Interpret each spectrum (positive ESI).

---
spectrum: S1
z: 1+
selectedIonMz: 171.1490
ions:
  55.0098: 1
  55.0545: 3  # C4H7+ (C5H12N2O lost)
  68.9974: 1
  72.0444: 30  # C3H6NO+ (C6H13N lost)
  83.0856: 5  # C6H11+ (C3H8N2O lost)
  89.0708: 52  # C3H9N2O+ (C6H10 lost)
  112.0756: 3  # C6H10NO+ (C3H9N lost)
  125.0234: 10
  125.0600: 1
  129.1020: 1
  153.0179: 8
  153.0543: 2
  156.0640: 19
  164.1434: 1
  171.1491: 100  # C9H19N2O+ (precursor)
Result: Tentatively 3-Cyclohexyl-1,1-dimethylurea, CN(C)C(=O)NC1CCCCC1 or a related isomer (C9H18N2O, [M+H]+). Confidence 0.55. It comes off at 7.1 min.
Possible structures for C9H18N2O [M+H]+ (probability): 3-Cyclohexyl-1,1-dimethylurea, CN(C)C(=O)NC1CCCCC1, p=0.32; not listed, p=0.68

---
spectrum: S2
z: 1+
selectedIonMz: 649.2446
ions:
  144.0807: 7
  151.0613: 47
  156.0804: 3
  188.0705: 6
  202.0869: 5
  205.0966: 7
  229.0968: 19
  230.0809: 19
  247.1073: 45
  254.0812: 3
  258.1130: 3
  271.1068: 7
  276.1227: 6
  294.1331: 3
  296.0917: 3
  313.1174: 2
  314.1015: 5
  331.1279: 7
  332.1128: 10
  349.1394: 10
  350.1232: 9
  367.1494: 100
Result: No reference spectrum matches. Formula: undetermined. Low-mass fragments fit 151.0613 C6H7N4O+, 144.0807 C10H10N+. It comes off at 7.1 min.

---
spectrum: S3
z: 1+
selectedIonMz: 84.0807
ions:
  54.2650: 17
  56.0498: 88  # C3H6N+ (C2H4 lost)
  66.2146: 14
  73.3463: 16
  84.0806: 100  # C5H10N+ (precursor)
Result: Composition C5H10N+; not identified further. A better scan would help confirm this. Confidence 0.98. It comes off at 7.1 min.

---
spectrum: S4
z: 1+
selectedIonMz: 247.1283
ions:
  55.0545: 1
  72.0808: 73  # C4H10N+ (C6H9NO5 lost)
  84.0443: 21  # C4H6NO+ (C6H13NO4 lost)
  84.0809: 4  # C5H10N+ (C5H9NO5 lost)
  102.0549: 1
  118.0861: 100  # C5H12NO2+ (C5H7NO3 lost)
  130.0498: 20  # C5H8NO3+ (C5H11NO2 lost)
  144.0806: 6
  156.0806: 1
  156.1012: 3
  170.0599: 3
  184.0762: 3
  184.0967: 28  # C9H14NO3+ (CH5NO2 lost)
  184.1325: 5
  202.0859: 5
  212.0701: 2
  229.0965: 6
  229.1182: 2
  230.0806: 17
  230.1023: 24  # C10H16NO5+ (NH3 lost)
  247.1287: 29  # C10H19N2O5+ (precursor)
Result: [M+H]+ of C10H18N2O5; best candidate, uncertain: gamma-glutamylvaline, CC(C)C(NC(=O)CCC(N)C(=O)O)C(=O)O. Confidence 0.69. It comes off at 7.1 min.
Possible structures for C10H18N2O5 [M+H]+ (probability): gamma-glutamylvaline, CC(C)C(NC(=O)CCC(N)C(=O)O)C(=O)O, p=0.69; 2-amino-5-[[(1S)-1-carboxybutyl]amino]-5-oxopentanoic acid, CCCC(NC(=O)CCC(N)C(=O)O)C(=O)O, p=0.04; not listed, p=0.27

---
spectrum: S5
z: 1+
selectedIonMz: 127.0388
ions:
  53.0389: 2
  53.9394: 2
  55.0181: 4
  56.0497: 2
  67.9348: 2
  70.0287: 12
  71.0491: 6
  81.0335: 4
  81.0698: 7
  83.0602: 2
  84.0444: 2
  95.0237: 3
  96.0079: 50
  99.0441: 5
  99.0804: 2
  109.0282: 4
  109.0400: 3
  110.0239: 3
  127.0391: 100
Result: Composition C6H7O3+; not identified further. It comes off at 7.1 min.

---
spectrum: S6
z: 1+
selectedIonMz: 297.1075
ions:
  70.0288: 43  # C3H4NO+
  74.0235: 7  # C2H4NO2+
  88.0393: 6  # C3H6NO2+
  119.0488: 2
  123.0441: 3
  134.0966: 5  # C9H12N+ (C4H5NO6 lost)
  136.0756: 87  # C8H10NO+ (C5H7NO5 lost)
  146.0601: 2
  147.0438: 3
  165.0545: 54  # C9H9O3+ (C4H8N2O3 lost)
  178.0859: 3
  182.0279: 4
  182.0811: 77  # C9H12NO3+ (C4H5NO3 lost)
  205.0971: 9  # C11H13N2O2+ (C2H4O4 lost)
  233.0667: 6
  233.0918: 2
  234.0760: 7  # C12H12NO4+ (CH5NO2 lost)
  237.1346: 2
  251.0776: 9
  251.1021: 100  # C12H15N2O4+ (CH2O2 lost)
  279.0983: 2
  297.1091: 33  # C13H17N2O6+ (precursor)
Result: [M+H]+ of C13H16N2O6; best candidate, uncertain: NC(CC(=O)NC(Cc1ccc(O)cc1)C(=O)O)C(=O)O. Confidence 0.61. It comes off at 7.2 min.
Possible structures for C13H16N2O6 [M+H]+ (probability): NC(CC(=O)NC(Cc1ccc(O)cc1)C(=O)O)C(=O)O, p=0.61; Aspartyltyrosine, NC(CC(=O)O)C(=O)NC(Cc1ccc(O)cc1)C(=O)O, p=0.09; not listed, p=0.30

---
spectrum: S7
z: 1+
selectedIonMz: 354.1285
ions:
  70.0288: 8  # C3H4NO+
  99.0551: 3
  100.0392: 4
  117.0656: 2
  127.0501: 23  # C5H7N2O2+
  128.0342: 2
  136.0757: 71  # C8H10NO+
  145.0607: 26  # C5H9N2O3+
  155.0450: 2
  165.0546: 31  # C9H9O3+ (C6H11N3O4 lost)
  173.0557: 28  # C6H9N2O4+ (C9H11NO3 lost)
  178.0858: 5  # C10H12NO2+ (C5H8N2O5 lost)
  182.0811: 100  # C9H12NO3+ (C6H8N2O4 lost)
  191.0660: 2
  193.0972: 15  # C10H13N2O2+ (C5H7NO5 lost)
  221.0919: 2
  239.1024: 21  # C11H15N2O4+ (C4H5NO3 lost)
  290.1132: 44  # C14H16N3O4+ (CH2O2 + H2O lost)
  308.1230: 2
  318.1074: 2
  336.1186: 5  # C15H18N3O6+ (H2O lost)
  354.1256: 7  # C15H20N3O7+ (precursor)
Result: Tentatively Asp-Gly-Tyr, NC(CC(=O)O)C(=O)NCC(=O)NC(Cc1ccc(O)cc1)C(=O)O or a related isomer (C15H19N3O7, [M+H]+). Confidence 0.60. It comes off at 7.2 min.
Possible structures for C15H19N3O7 [M+H]+ (probability): Asp-Gly-Tyr, NC(CC(=O)O)C(=O)NCC(=O)NC(Cc1ccc(O)cc1)C(=O)O, p=0.60; Gly-Asp-Tyr, NCC(=O)NC(CC(=O)O)C(=O)NC(Cc1ccc(O)cc1)C(=O)O, p=0.04; not listed, p=0.36

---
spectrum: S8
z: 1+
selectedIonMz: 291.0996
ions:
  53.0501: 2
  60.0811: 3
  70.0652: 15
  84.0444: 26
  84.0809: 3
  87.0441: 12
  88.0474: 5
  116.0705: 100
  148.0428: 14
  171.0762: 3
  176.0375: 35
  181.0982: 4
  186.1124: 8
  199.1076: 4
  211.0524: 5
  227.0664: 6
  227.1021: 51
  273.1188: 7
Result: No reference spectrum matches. Candidate ion formulas, none certain: C11H19N2O5S+ (83% of fragment height). Low-mass fragments fit 116.0705 C5H10NO2+, 87.0441 C4H7O2+, 84.0444 C4H6NO+, 70.0652 C4H8N+. Often a marker: 84.0444 (glutamate or glutamine fragment), 70.0652 (proline immonium); isomers are possible. It comes off at 7.2 min.

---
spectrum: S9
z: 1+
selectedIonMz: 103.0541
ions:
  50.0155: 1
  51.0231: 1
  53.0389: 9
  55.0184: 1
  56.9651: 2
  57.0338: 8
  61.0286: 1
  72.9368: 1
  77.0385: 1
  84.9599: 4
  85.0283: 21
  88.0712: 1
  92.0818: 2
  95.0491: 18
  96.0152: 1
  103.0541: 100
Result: Composition C8H7+; not identified further. It comes off at 7.3 min.

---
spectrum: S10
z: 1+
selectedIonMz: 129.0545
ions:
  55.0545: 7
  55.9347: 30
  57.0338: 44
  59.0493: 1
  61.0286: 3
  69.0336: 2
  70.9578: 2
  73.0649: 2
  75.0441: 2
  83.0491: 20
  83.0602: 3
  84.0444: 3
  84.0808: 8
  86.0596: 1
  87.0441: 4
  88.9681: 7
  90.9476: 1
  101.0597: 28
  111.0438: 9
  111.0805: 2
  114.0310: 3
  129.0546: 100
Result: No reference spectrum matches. Formula: undetermined. Neutral losses: H2O to 111.0438, CO to 101.0597, CH2O2 to 83.0491, C2H2O3 to 55.0545. Low-mass fragments fit 111.0438 C6H7O2+, 101.0597 C5H9O2+, 87.0441 C4H7O2+, 84.0444 C4H6NO+, 83.0602 C4H7N2+, 83.0491 C5H7O+, 73.0649 C4H9O+, 69.0336 C4H5O+, 61.0286 C2H5O2+, 57.0338 C3H5O+, 55.0545 C4H7+. It comes off at 7.3 min.

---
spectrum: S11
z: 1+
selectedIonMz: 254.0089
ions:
  140.0163: 4
  170.1321: 1
  174.0525: 100  # C8H9NNaO2+ (SO3 lost)
  192.0628: 3
  208.1456: 1
  236.0906: 3
  236.1272: 2
  237.1221: 1
  254.0092: 22  # C8H9NNaO5S+ (precursor)
Result: Likely Paracetamol sulfate, CC(=O)Nc1ccc(OS(=O)(=O)O)cc1 (C8H9NO5S, [M+Na]+). Confidence 0.76. It comes off at 7.3 min.
Possible structures for C8H9NO5S [M+Na]+ (probability): Paracetamol sulfate, CC(=O)Nc1ccc(OS(=O)(=O)O)cc1, p=0.76; Captan SO3, O=C1N=C(OS(=O)(=O)O)C2CC=CCC12, p=0.04; not listed, p=0.20

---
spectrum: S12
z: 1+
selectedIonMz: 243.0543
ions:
  84.0807: 6  # C5H10N+ (C3HN3O3S lost)
  100.1121: 4
  141.0530: 1
  155.0558: 1
  156.1018: 13
  163.0582: 5
  167.0562: 14  # C6H7N4O2+ (C2H4OS lost)
  179.0562: 14  # C7H7N4O2+ (CH4OS lost)
  180.0640: 100  # C7H8N4O2+•
  182.0432: 1
  197.0668: 26  # C7H9N4O3+ (CH2S lost)
  212.0327: 1
  212.0538: 47
  213.0439: 22  # C7H9N4O2S+ (CH2O lost)
  225.0447: 3
  225.1232: 3
  243.0542: 19  # C8H11N4O3S+ (precursor)
Result: Best ion formula, uncertain: C8H11N4O3S+. Confidence 0.61. It comes off at 7.3 min.

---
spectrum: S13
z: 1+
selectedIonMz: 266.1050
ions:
  58.0654: 15  # C3H8N+
  77.0055: 3
  84.0444: 7  # C4H6NO+ (C6H14O4S lost)
  88.0393: 64  # C3H6NO2+ (C7H14O3S lost)
  107.0490: 2
  108.0525: 3
  112.0393: 5  # C5H6NO2+ (C5H14O3S lost)
  119.0524: 2
  130.0499: 100  # C5H8NO3+ (C5H12O2S lost)
  136.0478: 3
  154.0577: 2
  165.9957: 2
  172.0684: 2
  178.1339: 2
  206.0841: 3
  223.2290: 1
  224.1387: 1
  243.1064: 1
  248.0672: 2
  248.0915: 2
  249.0995: 1
  266.1063: 6  # C10H20NO5S+ (precursor)
Result: Best ion formula, uncertain: C10H20NO5S+. This ion alone may not settle the call. Confidence 0.68. It comes off at 7.3 min.

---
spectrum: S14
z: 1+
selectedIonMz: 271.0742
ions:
  140.0164: 60  # C6H6NOS+ (C5H9NO3 lost)
  166.0320: 4
  181.9926: 1
  182.0269: 100  # C8H8NO2S+ (C3H7NO2 lost)
  208.0425: 46  # C10H10NO2S+ (CH5NO2 lost)
  225.0689: 10  # C10H13N2O2S+ (CH2O2 lost)
  229.0641: 2
  254.0478: 10  # C11H12NO4S+ (NH3 lost)
  271.0742: 13  # C11H15N2O4S+ (precursor)
Result: [M+H]+ of C11H14N2O4S; best candidate, uncertain: 3-(Cystein-S-yl)paracetamol, CC(=O)Nc1ccc(O)c(SCC(N)C(=O)O)c1. Confidence 0.64. It comes off at 7.4 min.
Possible structures for C11H14N2O4S [M+H]+ (probability): 3-(Cystein-S-yl)paracetamol, CC(=O)Nc1ccc(O)c(SCC(N)C(=O)O)c1, p=0.64; not listed, p=0.36

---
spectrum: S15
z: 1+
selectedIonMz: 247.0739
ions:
  77.0056: 55  # C2H5OS+ (C7H10N2O3 lost)
  84.0443: 31  # C4H6NO+ (C5H9NO3S lost)
  107.0491: 34  # C7H7O+ (C2H8N2O3S lost)
  118.0862: 30  # C5H12NO2+ (C4H3NO2S lost)
  122.0268: 17  # C3H8NO2S+ (C6H7NO2 lost)
  129.0659: 12  # C5H9N2O2+ (C4H6O2S lost)
  130.0498: 30  # C5H8NO3+ (C4H7NOS lost)
  135.0438: 27  # C8H7O2+ (CH8N2O2S lost)
  136.0840: 12
  141.0482: 58  # C6H9N2S+ (C3H6O4 lost)
  147.0763: 17  # C5H11N2O3+ (C4H4OS lost)
  153.0546: 13  # C8H9O3+ (CH6N2OS lost)
  159.0586: 100  # C6H11N2OS+ (C3H4O3 lost)
  164.0374: 15  # C5H10NO3S+ (C4H5NO lost)
  183.1129: 10  # C9H15N2O2+ (O2S lost)
  184.0602: 33  # C8H10NO4+ (CH5NS lost)
  188.0378: 14  # C7H10NO3S+ (C2H5NO lost)
  201.0690: 93  # C8H13N2O2S+ (CH2O2 lost)
  205.0642: 91  # C7H13N2O3S+ (C2H2O lost)
  216.0403: 10
  229.0638: 13  # C9H13N2O3S+ (H2O lost)
  247.0758: 14  # C9H15N2O4S+ (precursor)
Result: Likely formula C9H14N2O4S ([M+H]+, ion C9H15N2O4S+). Confidence 0.83. It comes off at 7.4 min.
Possible structures for C9H14N2O4S [M+H]+ (probability): CC(=O)NC(CSC1CNC(=O)C1)C(=O)O (in silico), p=0.12; not listed, p=0.88

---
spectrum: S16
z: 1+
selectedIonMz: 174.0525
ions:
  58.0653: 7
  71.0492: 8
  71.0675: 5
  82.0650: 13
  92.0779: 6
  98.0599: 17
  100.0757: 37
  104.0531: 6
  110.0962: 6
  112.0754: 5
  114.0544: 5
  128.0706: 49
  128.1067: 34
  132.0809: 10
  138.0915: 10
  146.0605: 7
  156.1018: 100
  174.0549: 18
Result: Composition C8H9NNaO2+; not identified further. This ion alone may not settle the call. It comes off at 7.4 min.

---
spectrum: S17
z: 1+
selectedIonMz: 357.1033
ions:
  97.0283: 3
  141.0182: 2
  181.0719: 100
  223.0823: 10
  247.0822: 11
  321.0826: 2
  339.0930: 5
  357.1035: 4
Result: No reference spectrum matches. Candidate ion formulas, none certain: C13H17N4O8+ (100% of fragment height). If right, neutral C13H16N4O8, [M+H]+. Under C13H17N4O8+: main product ions: 339.0930 C13H15N4O7+, 247.0822 C11H11N4O3+, 223.0823 C9H11N4O3+, 181.0719 C7H9N4O2+. Neutral losses: C6H8O6 to 181.0719. It comes off at 7.4 min.

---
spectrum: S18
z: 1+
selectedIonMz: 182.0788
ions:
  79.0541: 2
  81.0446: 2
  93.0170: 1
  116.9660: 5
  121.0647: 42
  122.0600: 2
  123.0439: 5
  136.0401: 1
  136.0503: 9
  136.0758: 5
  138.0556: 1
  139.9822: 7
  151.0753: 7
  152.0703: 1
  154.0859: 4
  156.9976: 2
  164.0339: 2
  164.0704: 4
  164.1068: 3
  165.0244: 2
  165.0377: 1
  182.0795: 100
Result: Composition C7H13NNaO3+; not identified further. This ion alone may not settle the call. It comes off at 7.4 min.

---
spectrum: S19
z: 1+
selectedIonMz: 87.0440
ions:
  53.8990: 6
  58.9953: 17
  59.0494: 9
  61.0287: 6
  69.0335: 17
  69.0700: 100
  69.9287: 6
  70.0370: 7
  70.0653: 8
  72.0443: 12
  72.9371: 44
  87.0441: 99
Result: Likely formula C4H6O2 ([M+H]+, ion C4H7O2+). It comes off at 7.4 min.

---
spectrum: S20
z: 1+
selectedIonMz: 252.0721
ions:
  109.9554: 1
  136.0618: 14  # C5H6N5+ (C4H4O4 lost)
  162.0774: 18  # C7H8N5+ (C2H2O4 lost)
  188.0565: 3  # C8H6N5O+ (CH2O2 + H2O lost)
  192.0515: 11  # C7H6N5O2+ (C2H4O2 lost)
  206.0670: 12  # C8H8N5O2+ (CH2O2 lost)
  234.0393: 1
  234.0616: 13  # C9H8N5O3+ (H2O lost)
  234.1115: 1
  252.0722: 100  # C9H10N5O4+ (precursor)
Result: [M+H]+ of C9H9N5O4; best candidate, uncertain: 2-(9H-purin-6-ylamino)butanedioic acid, O=C(O)CC(Nc1ncnc2[nH]cnc12)C(=O)O. Confidence 0.52. It comes off at 7.4 min.
Possible structures for C9H9N5O4 [M+H]+ (probability): 2-(9H-purin-6-ylamino)butanedioic acid, O=C(O)CC(Nc1ncnc2[nH]cnc12)C(=O)O, p=0.52; not listed, p=0.48

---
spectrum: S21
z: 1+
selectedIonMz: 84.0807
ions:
  56.0498: 100  # C3H6N+ (C2H4 lost)
  63.5305: 15
  72.6942: 16
  84.0808: 97  # C5H10N+ (precursor)
Result: Likely formula C5H9N ([M+H]+, ion C5H10N+). A better scan would help confirm this. Confidence 0.82. It comes off at 7.4 min.

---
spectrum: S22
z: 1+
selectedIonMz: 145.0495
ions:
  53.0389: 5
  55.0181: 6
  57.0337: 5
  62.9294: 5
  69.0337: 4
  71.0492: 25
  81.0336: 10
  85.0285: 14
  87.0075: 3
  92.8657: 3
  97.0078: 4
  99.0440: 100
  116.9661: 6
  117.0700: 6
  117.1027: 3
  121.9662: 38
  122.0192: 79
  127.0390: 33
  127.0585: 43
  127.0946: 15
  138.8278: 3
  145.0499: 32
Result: Composition C6H9O4+; not identified further. It comes off at 7.5 min.

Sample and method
Source: Homo sapiens
Sample metadata: treatment: smokers; material: urine; method: LC-MS/MS positive, data-dependent MS2 setting IE0
Dataset: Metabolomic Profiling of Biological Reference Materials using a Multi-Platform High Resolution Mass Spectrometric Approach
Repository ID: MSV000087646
